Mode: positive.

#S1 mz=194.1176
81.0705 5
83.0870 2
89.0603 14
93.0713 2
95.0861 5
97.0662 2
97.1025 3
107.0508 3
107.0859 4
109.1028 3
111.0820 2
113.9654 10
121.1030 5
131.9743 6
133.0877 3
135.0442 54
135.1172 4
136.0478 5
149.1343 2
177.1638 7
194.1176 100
Ion formula C11H16NO2+; adduct and structure open. A better scan would help confirm this. Confidence 0.98. Retention time: 5.5 min.
Assigned peaks: m/z 194.1176 C11H16NO2+ precursor; m/z 135.1172 C10H15+ (CHNO2 lost); m/z 135.0442 C8H7O2+ (C3H9N lost); m/z 107.0859 C8H11+ (C3H5NO2 lost); m/z 95.0861 C7H11+ (C4H5NO2 lost); m/z 81.0705 C6H9+

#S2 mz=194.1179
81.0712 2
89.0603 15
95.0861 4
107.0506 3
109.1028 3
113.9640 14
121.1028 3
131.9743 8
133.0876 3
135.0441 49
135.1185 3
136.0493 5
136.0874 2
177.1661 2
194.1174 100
Ion formula C11H16NO2+; adduct and structure open. A better scan would help confirm this. Confidence 0.98. Retention time: 5.6 min.
Assigned peaks: m/z 194.1174 C11H16NO2+ precursor; m/z 135.0441 C8H7O2+ (C3H9N lost); m/z 95.0861 C7H11+ (C4H5NO2 lost)

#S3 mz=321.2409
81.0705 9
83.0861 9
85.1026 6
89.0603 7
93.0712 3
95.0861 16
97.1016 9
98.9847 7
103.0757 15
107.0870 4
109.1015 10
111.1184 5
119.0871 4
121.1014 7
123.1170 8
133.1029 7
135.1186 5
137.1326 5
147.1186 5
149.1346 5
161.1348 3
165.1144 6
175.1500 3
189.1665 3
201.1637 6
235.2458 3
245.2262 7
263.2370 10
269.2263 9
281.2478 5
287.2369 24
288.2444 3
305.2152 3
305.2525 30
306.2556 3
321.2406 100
Likely formula C18H34O3 ([M+Na]+, ion C18H34NaO3+). Retention time: 5.6 min.

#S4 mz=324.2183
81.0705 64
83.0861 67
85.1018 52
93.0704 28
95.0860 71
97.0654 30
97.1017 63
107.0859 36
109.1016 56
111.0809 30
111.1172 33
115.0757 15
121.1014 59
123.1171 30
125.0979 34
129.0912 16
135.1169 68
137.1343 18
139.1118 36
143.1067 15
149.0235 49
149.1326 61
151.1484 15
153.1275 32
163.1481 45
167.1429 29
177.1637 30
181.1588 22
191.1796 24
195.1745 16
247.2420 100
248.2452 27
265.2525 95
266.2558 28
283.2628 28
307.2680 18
Likely formula C18H26O4 ([M+NH4]+, ion C18H30NO4+). A better scan would help confirm this. Confidence 0.80. Retention time: 5.5 min.
Assigned peaks: m/z 195.1745 C13H23O+; m/z 191.1796 C14H23+; m/z 181.1588 C12H21O+; m/z 177.1637 C13H21+; m/z 167.1429 C11H19O+; m/z 163.1481 C12H19+; m/z 153.1275 C10H17O+; m/z 151.1484 C11H19+; m/z 149.1326 C11H17+; m/z 149.0235 C8H5O3+; m/z 143.1067 C8H15O2+; m/z 139.1118 C9H15O+; m/z 135.1169 C10H15+; m/z 129.0912 C7H13O2+; m/z 121.1014 C9H13+; m/z 115.0757 C6H11O2+; m/z 111.1172 C8H15+; m/z 111.0809 C7H11O+; m/z 109.1016 C8H13+; m/z 107.0859 C8H11+; m/z 97.1017 C7H13+; m/z 97.0654 C6H9O+; m/z 95.0860 C7H11+; m/z 93.0704 C7H9+; m/z 85.1018 C6H13+; m/z 83.0861 C6H11+; m/z 81.0705 C6H9+

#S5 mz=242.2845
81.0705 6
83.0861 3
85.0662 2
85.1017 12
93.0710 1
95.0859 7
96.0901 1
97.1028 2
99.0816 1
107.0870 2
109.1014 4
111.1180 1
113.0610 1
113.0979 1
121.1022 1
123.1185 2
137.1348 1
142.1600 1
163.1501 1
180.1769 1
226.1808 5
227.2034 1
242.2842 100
Ion formula C16H36N+; adduct and structure open. Retention time: 5.3 min.

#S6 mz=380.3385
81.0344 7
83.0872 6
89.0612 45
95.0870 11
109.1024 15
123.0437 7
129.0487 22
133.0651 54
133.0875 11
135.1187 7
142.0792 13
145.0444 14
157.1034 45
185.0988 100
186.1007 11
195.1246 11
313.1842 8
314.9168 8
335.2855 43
Ion formula C20H46NO5+; adduct and structure open. A better scan would help confirm this. Much of the strong signal is not assigned to this ion. Retention time: 5.3 min.

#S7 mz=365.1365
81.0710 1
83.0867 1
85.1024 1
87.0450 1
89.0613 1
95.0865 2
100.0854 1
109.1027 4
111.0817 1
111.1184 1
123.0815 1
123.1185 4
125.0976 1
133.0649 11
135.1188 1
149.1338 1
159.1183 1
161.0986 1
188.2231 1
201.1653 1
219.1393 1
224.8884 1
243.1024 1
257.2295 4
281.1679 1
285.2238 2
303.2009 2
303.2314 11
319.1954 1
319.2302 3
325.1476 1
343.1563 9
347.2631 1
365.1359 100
Ion formula C20H22NaO5+; adduct and structure open. A better scan would help confirm this. Retention time: 5.3 min.

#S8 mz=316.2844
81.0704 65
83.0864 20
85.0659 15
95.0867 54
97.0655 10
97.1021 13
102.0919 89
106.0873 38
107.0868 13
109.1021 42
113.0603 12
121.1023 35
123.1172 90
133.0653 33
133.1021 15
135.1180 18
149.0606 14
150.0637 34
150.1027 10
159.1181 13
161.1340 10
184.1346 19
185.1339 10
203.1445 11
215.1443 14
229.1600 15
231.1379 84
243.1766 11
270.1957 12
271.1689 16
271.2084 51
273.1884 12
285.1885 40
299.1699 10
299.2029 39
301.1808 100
Ion formula C18H38NO3+; adduct and structure open. A better scan would help confirm this. Confidence 0.95. Retention time: 5.3 min.
Assigned peaks: m/z 159.1181 C12H15+; m/z 135.1180 C10H15+; m/z 133.1021 C10H13+; m/z 121.1023 C9H13+; m/z 113.0603 C6H9O2+; m/z 109.1021 C8H13+; m/z 107.0868 C8H11+; m/z 106.0873 C4H12NO2+; m/z 102.0919 C5H12NO+; m/z 97.1021 C7H13+; m/z 97.0655 C6H9O+; m/z 95.0867 C7H11+; m/z 85.0659 C5H9O+; m/z 83.0864 C6H11+; m/z 81.0704 C6H9+

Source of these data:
Listed for the study as a whole: Homo sapiens, environmental samples
Instrument: Orbitrap (Q-Exactive)
Preparation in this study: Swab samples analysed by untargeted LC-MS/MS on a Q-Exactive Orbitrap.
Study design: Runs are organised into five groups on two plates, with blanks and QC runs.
Material: swab
Accession: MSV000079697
